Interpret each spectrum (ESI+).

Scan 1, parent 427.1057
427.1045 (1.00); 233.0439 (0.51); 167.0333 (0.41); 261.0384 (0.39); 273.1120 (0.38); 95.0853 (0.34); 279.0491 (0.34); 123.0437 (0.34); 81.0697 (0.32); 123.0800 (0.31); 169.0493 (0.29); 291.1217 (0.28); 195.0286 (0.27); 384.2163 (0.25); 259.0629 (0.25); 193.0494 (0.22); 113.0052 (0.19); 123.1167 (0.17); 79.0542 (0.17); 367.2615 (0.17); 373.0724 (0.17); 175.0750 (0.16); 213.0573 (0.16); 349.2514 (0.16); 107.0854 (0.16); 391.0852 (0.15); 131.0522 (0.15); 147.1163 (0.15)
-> Precursor loses 2 H2O to 391.0852. Fragments with one fitting formula: 169.0493 C8H9O4+, 147.1163 C11H15+, 123.1167 C9H15+, 123.0800 C8H11O+, 123.0437 C7H7O2+, 107.0854 C8H11+, 95.0853 C7H11+, 81.0697 C6H9+, 79.0542 C6H7+. Ranked ion formulas (unconfirmed): C20H19N4O5S+ 0.41. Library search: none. Observed at 3.6 min.

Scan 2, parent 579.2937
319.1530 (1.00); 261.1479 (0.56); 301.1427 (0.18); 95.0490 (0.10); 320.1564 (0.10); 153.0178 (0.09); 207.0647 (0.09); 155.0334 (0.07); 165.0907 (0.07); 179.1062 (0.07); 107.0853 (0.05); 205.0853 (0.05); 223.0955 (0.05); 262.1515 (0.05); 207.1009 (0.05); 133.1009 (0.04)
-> Ranked ion formulas (unconfirmed): C34H43O8+ 0.82. Assuming C34H43O8+: peaks explained: 319.1530 C18H23O5+, 301.1427 C18H21O4+, 261.1479 C16H21O3+, 223.0955 C12H15O4+, 207.1009 C12H15O3+, 207.0647 C11H11O4+, 205.0853 C12H13O3+, 179.1062 C11H15O2+, 165.0907 C10H13O2+, 155.0334 C7H7O4+, 153.0178 C7H5O4+, 107.0853 C8H11+, 95.0490 C6H7O+. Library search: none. Observed at 3.7 min.

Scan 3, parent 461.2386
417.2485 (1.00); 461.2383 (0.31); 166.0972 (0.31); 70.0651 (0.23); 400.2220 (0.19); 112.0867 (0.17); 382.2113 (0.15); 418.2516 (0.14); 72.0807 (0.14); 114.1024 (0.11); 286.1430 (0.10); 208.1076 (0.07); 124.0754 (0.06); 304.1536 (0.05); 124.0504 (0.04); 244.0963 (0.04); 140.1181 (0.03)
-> C23H33N4O6+; most likely C23H32N4O6 as [M+H]+. No structure assigned. Estimated probability 0.82. Observed at 3.1 min.
Peaks:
  m/z 461.2383 precursor
  m/z 417.2485 C22H33N4O4+ (CO2 lost)
  m/z 400.2220 C22H30N3O4+ (CH3NO2 lost)
  m/z 382.2113 C22H28N3O3+ (CH5NO3 lost)
  m/z 304.1536 C17H22NO4+
  m/z 286.1430 C17H20NO3+
  m/z 208.1076 C10H14N3O2+
  m/z 166.0972 C8H12N3O+
  m/z 124.0754 C7H10NO+
  m/z 114.1024 C5H12N3+
  m/z 112.0867 C5H10N3+
  m/z 72.0807 C4H10N+
  m/z 70.0651 C4H8N+

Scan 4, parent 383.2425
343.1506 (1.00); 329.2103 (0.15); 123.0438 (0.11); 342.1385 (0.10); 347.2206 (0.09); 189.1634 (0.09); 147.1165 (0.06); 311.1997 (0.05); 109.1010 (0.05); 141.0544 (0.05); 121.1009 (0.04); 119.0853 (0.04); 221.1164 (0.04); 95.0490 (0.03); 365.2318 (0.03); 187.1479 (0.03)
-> C21H35O6+; most likely C21H34O6 as [M+H]+. No structure assigned. Much of the strong signal is not assigned to this ion. Observed at 3.5 min.

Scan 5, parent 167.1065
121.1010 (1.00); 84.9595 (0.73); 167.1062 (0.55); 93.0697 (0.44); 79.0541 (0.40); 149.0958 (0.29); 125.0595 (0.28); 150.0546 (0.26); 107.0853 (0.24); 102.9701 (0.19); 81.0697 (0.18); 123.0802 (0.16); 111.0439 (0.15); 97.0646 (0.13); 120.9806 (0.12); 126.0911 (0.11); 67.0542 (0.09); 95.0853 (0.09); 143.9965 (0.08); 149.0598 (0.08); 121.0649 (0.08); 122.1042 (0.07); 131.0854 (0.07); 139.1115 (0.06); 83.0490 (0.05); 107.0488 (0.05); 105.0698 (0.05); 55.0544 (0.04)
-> C10H15O2+; most likely C10H14O2 as [M+H]+. No structure assigned. Estimated probability 0.75. Observed at 3.2 min.
Peaks:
  m/z 167.1062 precursor
  m/z 149.0958 C10H13O+ (H2O lost)
  m/z 139.1115 C9H15O+ (CO lost)
  m/z 131.0854 C10H11+ (2 H2O lost)
  m/z 125.0595 C7H9O2+ (C3H6 lost)
  m/z 123.0802 C8H11O+ (C2H4O lost)
  m/z 121.1010 C9H13+ (CH2O2 lost)
  m/z 121.0649 C8H9O+ (C2H6O lost)
  m/z 111.0439 C6H7O2+ (C4H8 lost)
  m/z 107.0853 C8H11+ (C2H4O2 lost)
  m/z 107.0488 C7H7O+ (C3H8O lost)
  m/z 105.0698 C8H9+ (C2H6O2 lost)
  m/z 97.0646 C6H9O+ (C4H6O lost)
  m/z 95.0853 C7H11+ (C3H4O2 lost)
  m/z 93.0697 C7H9+ (C3H6O2 lost)
  m/z 83.0490 C5H7O+ (C5H8O lost)
  m/z 81.0697 C6H9+ (C4H6O2 lost)
  m/z 79.0541 C6H7+ (C4H8O2 lost)
  m/z 67.0542 C5H7+
  m/z 55.0544 C4H7+
Ranked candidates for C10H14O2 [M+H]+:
  Perillic acid, C=C(C)C1CC=C(C(=O)O)CC1 (20%)
  myrtenic acid, CC1(C)C2CC=C(C(=O)O)C1C2 (6%)
  none of these (74%)

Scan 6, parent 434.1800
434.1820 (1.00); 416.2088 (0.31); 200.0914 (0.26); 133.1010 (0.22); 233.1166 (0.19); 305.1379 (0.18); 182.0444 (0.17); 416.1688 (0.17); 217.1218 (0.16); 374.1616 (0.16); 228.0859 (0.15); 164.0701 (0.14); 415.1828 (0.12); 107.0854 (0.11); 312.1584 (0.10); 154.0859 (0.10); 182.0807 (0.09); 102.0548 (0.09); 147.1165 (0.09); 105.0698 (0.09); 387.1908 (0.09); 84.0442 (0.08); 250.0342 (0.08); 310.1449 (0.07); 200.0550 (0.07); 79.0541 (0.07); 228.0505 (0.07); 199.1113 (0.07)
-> Composition C22H28NO8+; not identified further. Estimated probability 0.94. Observed at 3.8 min.
Peaks:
  m/z 434.1820 precursor
  m/z 416.1688 C22H26NO7+ (H2O lost)
  m/z 312.1584 C19H22NO3+
  m/z 305.1379 C17H21O5+
  m/z 250.0342 C11H8NO6+
  m/z 233.1166 C14H17O3+
  m/z 228.0859 C10H14NO5+
  m/z 228.0505 C9H10NO6+
  m/z 217.1218 C14H17O2+
  m/z 200.0914 C9H14NO4+
  m/z 200.0550 C8H10NO5+
  m/z 199.1113 C14H15O+
  m/z 182.0807 C9H12NO3+
  m/z 182.0444 C8H8NO4+
  m/z 164.0701 C9H10NO2+
  m/z 154.0859 C8H12NO2+
  m/z 147.1165 C11H15+
  m/z 107.0854 C8H11+
  m/z 105.0698 C8H9+
  m/z 102.0548 C4H8NO2+
  m/z 84.0442 C4H6NO+
  m/z 79.0541 C6H7+

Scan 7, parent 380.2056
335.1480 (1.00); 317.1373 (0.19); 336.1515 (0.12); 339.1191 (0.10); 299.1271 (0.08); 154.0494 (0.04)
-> C20H30NO6+; most likely C20H26O6 as [M+NH4]+. No structure assigned. A better scan would help confirm this. Estimated probability 0.80. Observed at 3.9 min.
Peaks:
  m/z 335.1480 C18H23O6+ (C2H7N lost)
  m/z 317.1373 C18H21O5+ (C2H9NO lost)
  m/z 299.1271 C18H19O4+ (C2H11NO2 lost)
  m/z 154.0494 C7H8NO3+

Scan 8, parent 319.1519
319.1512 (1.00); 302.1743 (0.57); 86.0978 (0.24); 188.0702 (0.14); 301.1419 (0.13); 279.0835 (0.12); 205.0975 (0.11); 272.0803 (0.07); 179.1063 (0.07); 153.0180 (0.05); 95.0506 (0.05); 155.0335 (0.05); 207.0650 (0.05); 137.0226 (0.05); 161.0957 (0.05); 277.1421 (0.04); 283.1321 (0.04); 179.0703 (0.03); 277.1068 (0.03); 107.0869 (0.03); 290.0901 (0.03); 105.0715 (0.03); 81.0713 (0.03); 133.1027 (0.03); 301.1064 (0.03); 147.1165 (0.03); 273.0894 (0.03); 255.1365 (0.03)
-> Precursor loses H2O to 301.1419. Fragments with one fitting formula: 155.0335 C7H7O4+, 137.0226 C7H5O3+. Formula: undetermined. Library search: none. Observed at 3.0 min.

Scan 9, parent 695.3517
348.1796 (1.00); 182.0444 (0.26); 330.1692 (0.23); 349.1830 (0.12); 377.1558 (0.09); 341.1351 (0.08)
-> Best ion formula, uncertain: C38H51N2O10+. Estimated probability 0.53. Observed at 3.9 min.
Peaks:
  m/z 377.1558 C15H25N2O9+
  m/z 348.1796 C19H26NO5+
  m/z 330.1692 C19H24NO4+
  m/z 182.0444 C8H8NO4+

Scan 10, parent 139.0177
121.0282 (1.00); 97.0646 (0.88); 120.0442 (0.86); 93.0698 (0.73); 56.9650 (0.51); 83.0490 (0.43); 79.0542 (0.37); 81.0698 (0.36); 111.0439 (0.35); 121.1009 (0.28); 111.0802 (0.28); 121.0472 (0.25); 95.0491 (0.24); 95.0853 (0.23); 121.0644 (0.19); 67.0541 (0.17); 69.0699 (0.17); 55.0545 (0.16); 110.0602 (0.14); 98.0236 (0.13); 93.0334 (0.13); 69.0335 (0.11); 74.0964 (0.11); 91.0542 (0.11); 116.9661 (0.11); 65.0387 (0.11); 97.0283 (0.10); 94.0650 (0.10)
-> Fragments with one fitting formula: 65.0387 C5H5+, 55.0545 C4H7+. Formula: undetermined. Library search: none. Observed at 3.0 min.

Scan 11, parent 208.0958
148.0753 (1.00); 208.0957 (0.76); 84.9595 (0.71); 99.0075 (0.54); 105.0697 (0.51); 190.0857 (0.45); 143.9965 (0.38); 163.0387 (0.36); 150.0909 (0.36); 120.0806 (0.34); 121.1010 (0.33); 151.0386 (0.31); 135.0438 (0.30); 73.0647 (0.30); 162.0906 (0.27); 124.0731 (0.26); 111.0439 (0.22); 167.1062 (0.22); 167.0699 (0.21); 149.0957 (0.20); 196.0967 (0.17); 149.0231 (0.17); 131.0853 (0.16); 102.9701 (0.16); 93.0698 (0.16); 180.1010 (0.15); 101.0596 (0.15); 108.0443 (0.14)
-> Best ion formula, uncertain: C11H14NO3+. Estimated probability 0.62. Observed at 3.1 min.
Peaks:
  m/z 208.0957 precursor
  m/z 190.0857 C11H12NO2+ (H2O lost)
  m/z 180.1010 C10H14NO2+ (CO lost)
  m/z 167.0699 C9H11O3+ (C2H3N lost)
  m/z 163.0387 C9H7O3+ (C2H7N lost)
  m/z 162.0906 C10H12NO+ (CH2O2 lost)
  m/z 151.0386 C8H7O3+ (C3H7N lost)
  m/z 150.0909 C9H12NO+ (C2H2O2 lost)
  m/z 149.0957 C10H13O+ (CHNO2 lost)
  m/z 149.0231 C8H5O3+ (C3H9N lost)
  m/z 148.0753 C9H10NO+ (C2H4O2 lost)
  m/z 135.0438 C8H7O2+ (C3H7NO lost)
  m/z 131.0853 C10H11+ (CH3NO3 lost)
  m/z 121.1010 C9H13+ (C2HNO3 lost)
  m/z 120.0806 C8H10N+ (C3H4O3 lost)
  m/z 111.0439 C6H7O2+ (C5H7NO lost)
  m/z 108.0443 C6H6NO+
  m/z 105.0697 C8H9+
  m/z 101.0596 C5H9O2+
  m/z 99.0075 C4H3O3+
  m/z 93.0698 C7H9+
  m/z 73.0647 C4H9O+

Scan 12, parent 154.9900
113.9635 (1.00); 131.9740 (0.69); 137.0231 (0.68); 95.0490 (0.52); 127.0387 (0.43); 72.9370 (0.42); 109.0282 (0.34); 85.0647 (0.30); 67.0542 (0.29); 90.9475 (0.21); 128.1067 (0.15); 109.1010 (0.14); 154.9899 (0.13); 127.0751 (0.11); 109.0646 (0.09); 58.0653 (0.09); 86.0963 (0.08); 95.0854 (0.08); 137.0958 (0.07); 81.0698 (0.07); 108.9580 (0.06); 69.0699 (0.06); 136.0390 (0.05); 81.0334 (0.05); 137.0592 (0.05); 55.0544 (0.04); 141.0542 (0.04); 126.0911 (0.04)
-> Reads as iron adduct ion (FeC4H7N2O+). Estimated probability 0.93. Observed at 3.1 min.

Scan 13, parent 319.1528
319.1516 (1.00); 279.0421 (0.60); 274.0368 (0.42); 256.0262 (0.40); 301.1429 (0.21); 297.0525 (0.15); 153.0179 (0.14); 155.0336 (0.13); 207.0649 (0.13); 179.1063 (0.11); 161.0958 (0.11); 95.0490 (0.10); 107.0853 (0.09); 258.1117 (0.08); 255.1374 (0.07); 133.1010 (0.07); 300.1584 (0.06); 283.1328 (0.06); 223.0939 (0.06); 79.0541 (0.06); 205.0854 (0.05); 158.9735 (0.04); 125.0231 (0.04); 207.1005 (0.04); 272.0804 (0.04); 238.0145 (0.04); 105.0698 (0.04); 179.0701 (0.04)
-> Best ion formula, uncertain: C18H23O5+. Observed at 3.4 min.

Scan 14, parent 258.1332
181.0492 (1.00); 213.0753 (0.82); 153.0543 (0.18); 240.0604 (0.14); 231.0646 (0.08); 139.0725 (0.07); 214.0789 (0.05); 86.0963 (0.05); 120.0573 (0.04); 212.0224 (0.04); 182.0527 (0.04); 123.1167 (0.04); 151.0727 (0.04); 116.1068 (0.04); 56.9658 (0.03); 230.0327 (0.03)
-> C12H20NO5+; most likely C12H16O5 as [M+NH4]+. No structure assigned. A better scan would help confirm this. Estimated probability 0.92. Observed at 3.1 min.
Peaks:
  m/z 213.0753 C10H13O5+ (C2H7N lost)
  m/z 181.0492 C9H9O4+ (C3H11NO lost)
  m/z 153.0543 C8H9O3+

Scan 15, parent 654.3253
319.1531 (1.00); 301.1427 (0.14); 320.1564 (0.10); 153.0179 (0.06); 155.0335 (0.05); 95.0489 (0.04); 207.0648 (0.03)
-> C36H48NO10+; most likely C18H22O5 as [2M+NH4]+. No structure assigned. Another ion of the same compound would help confirm this. Estimated probability 0.88. Observed at 3.6 min.
Peaks:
  m/z 319.1531 C18H23O5+
  m/z 301.1427 C18H21O4+
  m/z 155.0335 C7H7O4+
  m/z 153.0179 C7H5O4+

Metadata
Organism: Alternaria
MS platform: Q Exactive
Sample metadata: time: 3 weeks; extract: ethyl acetate; material: fungal culture extract; method: C18 reverse phase, positive ESI, Q Exactive
Dataset: Chemical and Genetic Fungal Diversity
Accession: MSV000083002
